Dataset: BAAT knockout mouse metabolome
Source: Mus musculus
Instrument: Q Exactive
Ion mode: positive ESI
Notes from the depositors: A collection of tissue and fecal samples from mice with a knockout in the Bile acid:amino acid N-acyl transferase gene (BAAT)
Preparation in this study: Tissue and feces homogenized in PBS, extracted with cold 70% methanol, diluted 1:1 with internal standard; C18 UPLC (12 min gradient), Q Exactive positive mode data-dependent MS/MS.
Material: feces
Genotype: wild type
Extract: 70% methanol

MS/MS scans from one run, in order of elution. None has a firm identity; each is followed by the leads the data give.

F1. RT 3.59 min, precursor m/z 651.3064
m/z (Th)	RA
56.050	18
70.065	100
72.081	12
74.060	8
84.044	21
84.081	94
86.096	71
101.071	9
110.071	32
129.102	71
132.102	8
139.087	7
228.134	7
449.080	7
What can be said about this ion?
Low-mass fragments fit 86.096 C5H12N+, 84.081 C5H10N+, 70.065 C4H8N+. Possible markers: 86.096 (leucine or isoleucine immonium), 84.081 (lysine or pipecolate immonium), 70.065 (proline immonium).

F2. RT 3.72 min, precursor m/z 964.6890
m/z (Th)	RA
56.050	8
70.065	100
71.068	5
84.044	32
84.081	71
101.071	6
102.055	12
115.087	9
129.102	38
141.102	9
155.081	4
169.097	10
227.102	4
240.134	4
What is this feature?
Low-mass fragments fit 129.102 C6H13N2O+, 84.081 C5H10N+, 70.065 C4H8N+. Possible markers: 84.081 (lysine or pipecolate immonium), 70.065 (proline immonium).

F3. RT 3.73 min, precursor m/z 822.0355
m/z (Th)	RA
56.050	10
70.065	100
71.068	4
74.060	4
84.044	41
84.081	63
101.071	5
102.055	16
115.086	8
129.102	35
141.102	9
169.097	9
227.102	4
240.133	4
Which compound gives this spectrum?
Low-mass fragments fit 84.081 C5H10N+, 84.044 C4H6NO+, 70.065 C4H8N+. Possible markers: 84.081 (lysine or pipecolate immonium), 84.044 (glutamate or glutamine fragment), 70.065 (proline immonium).

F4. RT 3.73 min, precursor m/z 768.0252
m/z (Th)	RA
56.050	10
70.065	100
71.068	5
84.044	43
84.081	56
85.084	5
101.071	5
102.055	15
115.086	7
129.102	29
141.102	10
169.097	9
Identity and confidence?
Low-mass fragments fit 84.081 C5H10N+, 84.044 C4H6NO+, 70.065 C4H8N+. Possible markers: 84.081 (lysine or pipecolate immonium), 84.044 (glutamate or glutamine fragment), 70.065 (proline immonium).

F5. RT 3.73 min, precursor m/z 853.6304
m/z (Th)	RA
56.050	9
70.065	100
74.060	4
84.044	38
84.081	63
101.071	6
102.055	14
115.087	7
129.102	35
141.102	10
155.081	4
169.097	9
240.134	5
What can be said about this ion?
Low-mass fragments fit 84.081 C5H10N+, 84.044 C4H6NO+, 70.065 C4H8N+. Possible markers: 84.081 (lysine or pipecolate immonium), 84.044 (glutamate or glutamine fragment), 70.065 (proline immonium).

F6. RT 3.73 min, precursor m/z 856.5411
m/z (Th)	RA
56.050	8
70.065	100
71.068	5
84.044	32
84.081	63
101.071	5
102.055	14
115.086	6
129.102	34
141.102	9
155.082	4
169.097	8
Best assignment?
Low-mass fragments fit 129.102 C6H13N2O+, 84.081 C5H10N+, 70.065 C4H8N+. Possible markers: 84.081 (lysine or pipecolate immonium), 70.065 (proline immonium).

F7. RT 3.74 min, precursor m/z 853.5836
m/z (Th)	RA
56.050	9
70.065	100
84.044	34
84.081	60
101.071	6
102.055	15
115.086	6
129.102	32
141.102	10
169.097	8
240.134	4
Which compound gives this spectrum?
Low-mass fragments fit 84.081 C5H10N+, 84.044 C4H6NO+, 70.065 C4H8N+. Possible markers: 84.081 (lysine or pipecolate immonium), 84.044 (glutamate or glutamine fragment), 70.065 (proline immonium).

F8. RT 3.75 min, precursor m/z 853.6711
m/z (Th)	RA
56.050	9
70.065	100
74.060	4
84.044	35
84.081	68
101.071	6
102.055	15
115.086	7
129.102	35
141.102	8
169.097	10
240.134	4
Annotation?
Low-mass fragments fit 129.102 C6H13N2O+, 84.081 C5H10N+, 70.065 C4H8N+. Possible markers: 84.081 (lysine or pipecolate immonium), 70.065 (proline immonium).

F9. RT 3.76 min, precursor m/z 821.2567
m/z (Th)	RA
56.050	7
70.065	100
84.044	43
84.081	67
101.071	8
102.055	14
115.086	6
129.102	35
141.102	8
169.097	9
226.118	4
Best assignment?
Low-mass fragments fit 84.081 C5H10N+, 84.044 C4H6NO+, 70.065 C4H8N+. Possible markers: 84.081 (lysine or pipecolate immonium), 84.044 (glutamate or glutamine fragment), 70.065 (proline immonium).

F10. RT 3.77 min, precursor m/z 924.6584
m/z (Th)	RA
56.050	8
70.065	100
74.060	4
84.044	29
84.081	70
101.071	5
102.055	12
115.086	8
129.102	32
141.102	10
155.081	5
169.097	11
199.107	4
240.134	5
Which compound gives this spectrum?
Low-mass fragments fit 129.102 C6H13N2O+, 84.081 C5H10N+, 70.065 C4H8N+. Possible markers: 84.081 (lysine or pipecolate immonium), 70.065 (proline immonium).

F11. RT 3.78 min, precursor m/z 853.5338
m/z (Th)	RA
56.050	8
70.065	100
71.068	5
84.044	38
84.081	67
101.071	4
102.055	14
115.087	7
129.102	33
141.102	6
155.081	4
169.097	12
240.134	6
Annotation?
Low-mass fragments fit 84.081 C5H10N+, 84.044 C4H6NO+, 70.065 C4H8N+. Possible markers: 84.081 (lysine or pipecolate immonium), 84.044 (glutamate or glutamine fragment), 70.065 (proline immonium).

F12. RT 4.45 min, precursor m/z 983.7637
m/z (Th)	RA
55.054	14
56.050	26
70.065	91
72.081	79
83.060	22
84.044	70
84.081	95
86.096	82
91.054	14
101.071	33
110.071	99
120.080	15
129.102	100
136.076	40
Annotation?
Low-mass fragments fit 129.102 C6H13N2O+, 110.071 C5H8N3+, 84.081 C5H10N+. Possible markers: 110.071 (histidine immonium), 84.081 (lysine or pipecolate immonium).

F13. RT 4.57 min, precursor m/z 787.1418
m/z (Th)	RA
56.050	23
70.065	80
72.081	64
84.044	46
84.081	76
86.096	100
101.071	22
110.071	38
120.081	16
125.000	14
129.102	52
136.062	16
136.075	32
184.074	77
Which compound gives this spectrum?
Low-mass fragments fit 86.096 C5H12N+, 84.081 C5H10N+, 70.065 C4H8N+. Possible markers: 84.081 (lysine or pipecolate immonium), 70.065 (proline immonium).

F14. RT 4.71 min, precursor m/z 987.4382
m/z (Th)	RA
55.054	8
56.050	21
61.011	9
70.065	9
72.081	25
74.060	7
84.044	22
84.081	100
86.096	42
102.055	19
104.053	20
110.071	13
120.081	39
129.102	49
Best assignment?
Low-mass fragments fit 129.102 C6H13N2O+, 86.096 C5H12N+, 84.081 C5H10N+. Possible markers: 86.096 (leucine or isoleucine immonium), 84.081 (lysine or pipecolate immonium).

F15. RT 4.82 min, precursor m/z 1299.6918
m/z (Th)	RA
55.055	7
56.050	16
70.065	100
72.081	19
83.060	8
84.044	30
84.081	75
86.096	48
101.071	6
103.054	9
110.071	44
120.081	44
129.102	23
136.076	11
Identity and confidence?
Low-mass fragments fit 86.096 C5H12N+, 84.081 C5H10N+, 70.065 C4H8N+. Possible markers: 86.096 (leucine or isoleucine immonium), 84.081 (lysine or pipecolate immonium), 70.065 (proline immonium).

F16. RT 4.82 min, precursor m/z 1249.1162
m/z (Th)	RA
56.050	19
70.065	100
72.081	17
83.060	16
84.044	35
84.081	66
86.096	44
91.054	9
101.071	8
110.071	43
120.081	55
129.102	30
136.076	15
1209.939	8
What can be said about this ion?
Low-mass fragments fit 120.081 C8H10N+, 84.081 C5H10N+, 70.065 C4H8N+. Possible markers: 120.081 (phenylalanine immonium), 84.081 (lysine or pipecolate immonium), 70.065 (proline immonium).

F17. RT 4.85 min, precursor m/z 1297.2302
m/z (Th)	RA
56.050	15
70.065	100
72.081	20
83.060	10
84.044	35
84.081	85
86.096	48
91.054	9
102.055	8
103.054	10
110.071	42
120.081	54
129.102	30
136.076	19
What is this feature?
Low-mass fragments fit 120.081 C8H10N+, 84.081 C5H10N+, 70.065 C4H8N+. Possible markers: 120.081 (phenylalanine immonium), 84.081 (lysine or pipecolate immonium), 70.065 (proline immonium).

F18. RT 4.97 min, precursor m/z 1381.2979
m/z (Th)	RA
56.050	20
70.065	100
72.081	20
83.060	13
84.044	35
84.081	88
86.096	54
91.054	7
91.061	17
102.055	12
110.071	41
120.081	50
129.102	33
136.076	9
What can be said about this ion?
Low-mass fragments fit 86.096 C5H12N+, 84.081 C5H10N+, 70.065 C4H8N+. Possible markers: 86.096 (leucine or isoleucine immonium), 84.081 (lysine or pipecolate immonium), 70.065 (proline immonium).

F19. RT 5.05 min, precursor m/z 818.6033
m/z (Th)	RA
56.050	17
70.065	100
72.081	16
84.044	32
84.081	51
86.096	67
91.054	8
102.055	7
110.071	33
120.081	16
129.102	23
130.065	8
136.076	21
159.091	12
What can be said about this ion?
Low-mass fragments fit 86.096 C5H12N+, 84.081 C5H10N+, 70.065 C4H8N+. Possible markers: 86.096 (leucine or isoleucine immonium), 84.081 (lysine or pipecolate immonium), 70.065 (proline immonium).

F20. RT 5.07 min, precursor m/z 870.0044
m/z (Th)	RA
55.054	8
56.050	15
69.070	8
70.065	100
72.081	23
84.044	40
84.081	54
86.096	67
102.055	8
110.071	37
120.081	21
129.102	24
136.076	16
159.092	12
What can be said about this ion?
Low-mass fragments fit 86.096 C5H12N+, 84.081 C5H10N+, 70.065 C4H8N+. Possible markers: 86.096 (leucine or isoleucine immonium), 84.081 (lysine or pipecolate immonium), 70.065 (proline immonium).

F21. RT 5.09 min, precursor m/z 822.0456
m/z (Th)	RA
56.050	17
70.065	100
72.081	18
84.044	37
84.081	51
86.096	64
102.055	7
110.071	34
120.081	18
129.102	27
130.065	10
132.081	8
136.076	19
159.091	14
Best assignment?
Low-mass fragments fit 86.096 C5H12N+, 84.081 C5H10N+, 70.065 C4H8N+. Possible markers: 86.096 (leucine or isoleucine immonium), 84.081 (lysine or pipecolate immonium), 70.065 (proline immonium).

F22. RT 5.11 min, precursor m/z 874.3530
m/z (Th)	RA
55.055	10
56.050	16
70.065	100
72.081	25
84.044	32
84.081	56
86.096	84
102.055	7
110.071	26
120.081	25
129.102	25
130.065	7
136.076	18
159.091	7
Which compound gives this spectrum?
Low-mass fragments fit 86.096 C5H12N+, 84.081 C5H10N+, 70.065 C4H8N+. Possible markers: 86.096 (leucine or isoleucine immonium), 84.081 (lysine or pipecolate immonium), 70.065 (proline immonium).

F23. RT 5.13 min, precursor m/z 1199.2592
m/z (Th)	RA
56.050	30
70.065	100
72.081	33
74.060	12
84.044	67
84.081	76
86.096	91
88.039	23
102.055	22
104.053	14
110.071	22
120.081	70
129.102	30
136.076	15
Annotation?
Low-mass fragments fit 86.096 C5H12N+, 84.081 C5H10N+, 70.065 C4H8N+. Possible markers: 86.096 (leucine or isoleucine immonium), 84.081 (lysine or pipecolate immonium), 70.065 (proline immonium).

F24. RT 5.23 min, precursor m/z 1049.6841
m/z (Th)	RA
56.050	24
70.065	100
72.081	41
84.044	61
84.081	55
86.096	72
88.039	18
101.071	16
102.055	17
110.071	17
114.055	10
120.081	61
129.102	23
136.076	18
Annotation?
Low-mass fragments fit 120.081 C8H10N+, 86.096 C5H12N+, 70.065 C4H8N+. Possible markers: 120.081 (phenylalanine immonium), 86.096 (leucine or isoleucine immonium), 70.065 (proline immonium).

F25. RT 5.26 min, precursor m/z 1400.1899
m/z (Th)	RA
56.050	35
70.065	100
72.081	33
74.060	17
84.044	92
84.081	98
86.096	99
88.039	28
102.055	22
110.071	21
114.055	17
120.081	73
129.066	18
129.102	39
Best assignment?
Low-mass fragments fit 86.096 C5H12N+, 84.081 C5H10N+, 70.065 C4H8N+. Possible markers: 86.096 (leucine or isoleucine immonium), 84.081 (lysine or pipecolate immonium), 70.065 (proline immonium).

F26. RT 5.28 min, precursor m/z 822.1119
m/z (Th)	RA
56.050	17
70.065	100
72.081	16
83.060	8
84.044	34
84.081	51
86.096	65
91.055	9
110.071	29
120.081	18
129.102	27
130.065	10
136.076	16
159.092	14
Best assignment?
Low-mass fragments fit 86.096 C5H12N+, 84.081 C5H10N+, 70.065 C4H8N+. Possible markers: 86.096 (leucine or isoleucine immonium), 84.081 (lysine or pipecolate immonium), 70.065 (proline immonium).

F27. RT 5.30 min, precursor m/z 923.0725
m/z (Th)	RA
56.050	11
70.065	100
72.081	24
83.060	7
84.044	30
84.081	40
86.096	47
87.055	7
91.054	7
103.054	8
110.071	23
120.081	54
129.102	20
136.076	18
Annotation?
Low-mass fragments fit 120.081 C8H10N+, 86.096 C5H12N+, 70.065 C4H8N+. Possible markers: 120.081 (phenylalanine immonium), 86.096 (leucine or isoleucine immonium), 70.065 (proline immonium).

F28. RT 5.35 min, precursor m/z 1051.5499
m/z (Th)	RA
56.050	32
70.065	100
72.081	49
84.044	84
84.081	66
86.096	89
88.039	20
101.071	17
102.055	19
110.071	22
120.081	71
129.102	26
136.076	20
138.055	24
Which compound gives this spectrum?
Tentative composition C54H76N8NaO12+. This ion alone may not settle the call.

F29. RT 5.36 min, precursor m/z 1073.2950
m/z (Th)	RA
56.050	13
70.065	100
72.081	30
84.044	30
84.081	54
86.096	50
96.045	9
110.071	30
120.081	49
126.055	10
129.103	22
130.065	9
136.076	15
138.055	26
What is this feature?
Low-mass fragments fit 86.096 C5H12N+, 84.081 C5H10N+, 70.065 C4H8N+. Possible markers: 86.096 (leucine or isoleucine immonium), 84.081 (lysine or pipecolate immonium), 70.065 (proline immonium).
